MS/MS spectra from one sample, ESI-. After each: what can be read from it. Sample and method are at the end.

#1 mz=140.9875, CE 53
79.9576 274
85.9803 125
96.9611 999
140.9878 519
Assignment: Reads as inorganic or metal-containing ion. Observed at 408 s.

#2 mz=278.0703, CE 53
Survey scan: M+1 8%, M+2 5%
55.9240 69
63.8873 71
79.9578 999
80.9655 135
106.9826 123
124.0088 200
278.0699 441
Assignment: Ion formula probably C10H16NO6S-. Observed at 382 s.
Assigned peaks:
  278.0699 precursor
  80.9655 HO3S-

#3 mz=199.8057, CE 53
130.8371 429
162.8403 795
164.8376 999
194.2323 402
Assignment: Reads as inorganic or metal-containing ion. Observed at 408 s.

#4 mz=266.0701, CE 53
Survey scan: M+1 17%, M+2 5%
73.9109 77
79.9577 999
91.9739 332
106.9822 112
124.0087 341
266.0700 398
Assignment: Reads as calcium adduct ion (CaC11H16NO4-). Observed at 415 s.

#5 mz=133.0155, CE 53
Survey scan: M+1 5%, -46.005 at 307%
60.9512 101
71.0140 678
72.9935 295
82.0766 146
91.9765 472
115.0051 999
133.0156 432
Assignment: Losses from the precursor: H2O to 115.0051. Observed at 418 s.

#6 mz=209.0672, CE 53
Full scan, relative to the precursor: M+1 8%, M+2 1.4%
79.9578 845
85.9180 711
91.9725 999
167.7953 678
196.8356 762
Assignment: Ion formula probably C7H13O7-. This ion alone may not settle the call. Some main peaks are unassigned, so the spectrum may be mixed. Observed at 395 s.

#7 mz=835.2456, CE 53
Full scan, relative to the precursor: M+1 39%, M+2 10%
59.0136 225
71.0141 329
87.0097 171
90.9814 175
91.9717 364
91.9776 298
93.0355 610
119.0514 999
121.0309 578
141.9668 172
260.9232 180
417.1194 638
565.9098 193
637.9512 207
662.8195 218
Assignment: The ion at 417.1194 would be the monomer if this is a proton-bound dimer. Observed at 395 s.

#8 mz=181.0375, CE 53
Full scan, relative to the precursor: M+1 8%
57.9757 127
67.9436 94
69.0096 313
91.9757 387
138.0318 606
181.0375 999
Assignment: [M-H]- of C6H6N4O3; a weak lead is 1-methyluric acid, Cn1c(=O)[nH]c2[nH]c(=O)[nH]c2c1=O or something close to it. Observed at 415 s.
Assigned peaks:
  181.0375 precursor
  138.0318 C5H4N3O2-
  69.0096 C2HN2O-
Ranked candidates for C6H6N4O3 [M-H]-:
  1-methyluric acid, Cn1c(=O)[nH]c2[nH]c(=O)[nH]c2c1=O (0.35)
  3-methyluric acid, Cn1c(=O)[nH]c(=O)c2[nH]c(=O)[nH]c21 (0.04)
  6-amino-1-ethenyl-5-nitrosopyrimidine-2,4-dione, C=Cn1c(N)c(N=O)c(=O)[nH]c1=O (0.04)
  something else (0.57)

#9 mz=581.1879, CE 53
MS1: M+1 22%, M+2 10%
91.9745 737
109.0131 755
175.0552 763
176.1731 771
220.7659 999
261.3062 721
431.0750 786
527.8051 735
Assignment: Ion formula probably C27H33O14-. This scan alone may not settle the call. Some main peaks are unassigned, so the spectrum may be mixed. Observed at 399 s.

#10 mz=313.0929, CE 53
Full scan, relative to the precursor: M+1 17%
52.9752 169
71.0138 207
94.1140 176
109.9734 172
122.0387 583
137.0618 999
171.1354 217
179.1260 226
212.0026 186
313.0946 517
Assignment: Ion C14H17O8-, likely [M-H]- of C14H18O8; structure open. This scan alone may not settle the call. Observed at 385 s.
Assigned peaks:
  313.0946 precursor
  137.0618 C8H9O2-
  122.0387 C7H6O2-•
  71.0138 C3H3O2-

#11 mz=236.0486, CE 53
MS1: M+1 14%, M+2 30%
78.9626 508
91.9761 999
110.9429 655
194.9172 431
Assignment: Reads as inorganic or metal-containing ion. Observed at 388 s.

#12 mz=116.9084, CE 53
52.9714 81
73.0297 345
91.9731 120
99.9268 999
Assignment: Reads as inorganic or metal-containing ion. This scan alone may not settle the call. The spectrum may be mixed. Observed at 402 s.

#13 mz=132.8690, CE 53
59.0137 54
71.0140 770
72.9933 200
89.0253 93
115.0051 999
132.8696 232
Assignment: Unknown. The spectrum may be mixed. Observed at 404 s.

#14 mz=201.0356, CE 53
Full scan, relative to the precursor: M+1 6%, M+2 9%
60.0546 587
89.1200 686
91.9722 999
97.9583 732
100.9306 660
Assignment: Reads as inorganic or metal-containing ion. Observed at 395 s.

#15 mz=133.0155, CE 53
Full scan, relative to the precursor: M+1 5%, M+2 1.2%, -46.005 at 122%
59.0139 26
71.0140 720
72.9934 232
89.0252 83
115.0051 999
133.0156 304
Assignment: Losses from the precursor: H2O to 115.0051. Observed at 395 s.

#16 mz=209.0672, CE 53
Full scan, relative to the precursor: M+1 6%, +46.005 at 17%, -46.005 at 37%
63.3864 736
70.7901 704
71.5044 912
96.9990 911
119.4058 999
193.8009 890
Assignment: Ion formula probably C7H13O7-. This ion alone may not settle the call. Some main peaks are unassigned, so the spectrum may be mixed. Observed at 389 s.

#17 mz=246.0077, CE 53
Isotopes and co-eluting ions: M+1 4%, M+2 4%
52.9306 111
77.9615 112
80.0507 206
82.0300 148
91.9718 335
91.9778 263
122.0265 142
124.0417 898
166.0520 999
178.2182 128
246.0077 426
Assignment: Ion formula probably C8H8NO6S-. Likely class: Organic sulfuric acids and derivatives. Observed at 395 s.
Assigned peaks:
  246.0077 precursor
  166.0520 C8H8NO3-
  124.0417 C6H6NO2-
  82.0300 C4H4NO-
  80.0507 C5H6N-
Ranked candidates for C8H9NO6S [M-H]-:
  CC(=O)Nc1cc(O)cc(OS(=O)(=O)O)c1 (in silico) (0.20)
  something else (0.80)

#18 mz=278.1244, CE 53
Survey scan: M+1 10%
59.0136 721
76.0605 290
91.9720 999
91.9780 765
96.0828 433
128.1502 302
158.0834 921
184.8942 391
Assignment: Ion formula probably C11H20NO7-. This scan alone may not settle the call. Some main peaks are unassigned, so the spectrum may be mixed. Observed at 411 s.

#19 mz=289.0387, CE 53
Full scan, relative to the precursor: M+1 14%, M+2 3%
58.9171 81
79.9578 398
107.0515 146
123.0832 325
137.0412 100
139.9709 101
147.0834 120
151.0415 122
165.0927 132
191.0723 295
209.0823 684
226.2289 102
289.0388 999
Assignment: Ion C11H13O7S-, likely [M-H]- of C11H14O7S; structure open. This scan alone may not settle the call. Observed at 398 s.
Assigned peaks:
  289.0388 precursor
  209.0823 C11H13O4-
  191.0723 C11H11O3-
  165.0927 C10H13O2-
  151.0415 C8H7O3-
  107.0515 C7H7O-

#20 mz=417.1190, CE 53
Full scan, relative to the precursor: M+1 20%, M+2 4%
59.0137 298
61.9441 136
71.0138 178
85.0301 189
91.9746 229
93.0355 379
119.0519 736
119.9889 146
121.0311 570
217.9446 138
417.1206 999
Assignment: Ion formula probably C21H21O9-. Observed at 385 s.

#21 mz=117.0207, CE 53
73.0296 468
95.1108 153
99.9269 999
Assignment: Reads as inorganic or metal-containing ion. This scan alone may not settle the call. The spectrum may be mixed. Observed at 392 s.

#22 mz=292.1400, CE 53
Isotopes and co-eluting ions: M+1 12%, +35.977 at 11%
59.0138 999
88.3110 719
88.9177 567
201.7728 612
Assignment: Ion formula probably C12H22NO7-. This scan alone may not settle the call. Some main peaks are unassigned, so the spectrum may be mixed. Observed at 408 s.

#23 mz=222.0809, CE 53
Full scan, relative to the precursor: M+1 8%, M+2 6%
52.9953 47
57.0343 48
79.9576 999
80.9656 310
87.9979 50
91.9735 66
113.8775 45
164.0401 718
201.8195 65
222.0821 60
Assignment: Reads as calcium adduct ion (CaC10H16NO2-). Observed at 401 s.

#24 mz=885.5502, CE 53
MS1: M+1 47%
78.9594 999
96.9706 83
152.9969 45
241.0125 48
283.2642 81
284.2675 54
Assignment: Probably PI 38:4, C47H83O13P, as [M-H]-. Observed at 414 s.
Assigned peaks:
  283.2642 C18H35O2-
  241.0125 C6H10O8P-
  152.9969 C3H6O5P-
  96.9706 H2O4P-
  78.9594 O3P-

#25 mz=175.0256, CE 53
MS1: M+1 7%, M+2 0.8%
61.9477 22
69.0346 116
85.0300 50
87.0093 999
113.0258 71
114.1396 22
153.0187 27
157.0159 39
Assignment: The ion at 87.0093 would be the monomer if this is a proton-bound dimer. Observed at 401 s.

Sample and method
Species: Rattus norvegicus
Instrument: Thermo Q Exactive Orbitrap
Preparation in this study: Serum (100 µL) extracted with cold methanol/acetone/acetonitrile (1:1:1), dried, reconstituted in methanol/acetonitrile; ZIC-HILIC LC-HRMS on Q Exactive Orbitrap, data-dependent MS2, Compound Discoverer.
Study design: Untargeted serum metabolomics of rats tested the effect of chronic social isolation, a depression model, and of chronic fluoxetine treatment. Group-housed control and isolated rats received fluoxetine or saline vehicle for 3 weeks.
Sample: health: control (group housed); time: 3 weeks treatment; material: serum; treatment: vehicle (saline)
Study: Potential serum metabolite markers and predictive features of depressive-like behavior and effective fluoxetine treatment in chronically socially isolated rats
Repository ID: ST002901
